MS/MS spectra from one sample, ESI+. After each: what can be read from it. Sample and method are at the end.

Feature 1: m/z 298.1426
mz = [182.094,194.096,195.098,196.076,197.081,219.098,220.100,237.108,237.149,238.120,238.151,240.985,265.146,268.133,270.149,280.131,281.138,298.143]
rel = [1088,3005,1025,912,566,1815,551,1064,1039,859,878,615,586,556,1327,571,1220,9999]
ion = ["","C14H12N+","","C13H10NO+","","","","","","C16H16NO+ loss of C2H4O2","","","","C17H18NO2+ loss of CH2O","C17H20NO2+ loss of CO","C18H18NO2+ loss of H2O","","C18H20NO3+ (precursor)"]
Result: Best ion formula, uncertain: C18H20NO3+. RT = 167 s

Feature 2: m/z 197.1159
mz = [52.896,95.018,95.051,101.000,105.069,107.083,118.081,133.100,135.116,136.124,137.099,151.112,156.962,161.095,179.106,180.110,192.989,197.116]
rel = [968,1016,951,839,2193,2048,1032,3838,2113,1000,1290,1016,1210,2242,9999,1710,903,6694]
ion = ["","","C6H7O+","","C8H9+ loss of C3H8O3","","","C10H13+ loss of CH2O2 + H2O","C10H15+ loss of CH2O3","","","C10H15O+ loss of CH2O2","","C11H13O+ loss of 2 H2O","C11H15O2+ loss of H2O","","","C11H17O3+ (precursor)"]
Result: [M+H]+ of C11H16O3; best candidate, uncertain: Loliolide, CC1(C)CC(O)CC2(C)OC(=O)C=C12. RT = 169 s.
Ranked candidates for C11H16O3 [M+H]+: Loliolide, CC1(C)CC(O)CC2(C)OC(=O)C=C12 0.58; CC1(C)CC(O)CC2(C)OC1=CC2=O 0.06; not listed 0.36

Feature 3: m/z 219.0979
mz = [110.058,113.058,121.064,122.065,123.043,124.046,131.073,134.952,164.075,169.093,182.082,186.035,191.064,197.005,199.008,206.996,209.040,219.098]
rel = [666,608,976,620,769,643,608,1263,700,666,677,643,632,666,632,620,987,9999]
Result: Best ion formula, uncertain: C11H16NaO3+. This ion alone may not settle the call. RT = 171 s

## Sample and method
Organism: Cyanobacteria
Mass spectrometer: maXis
Preparation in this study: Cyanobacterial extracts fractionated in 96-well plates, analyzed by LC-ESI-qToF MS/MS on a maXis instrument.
Sample: method: LC-ESI-qToF MS/MS, maXis
Project: Cyanobacteria
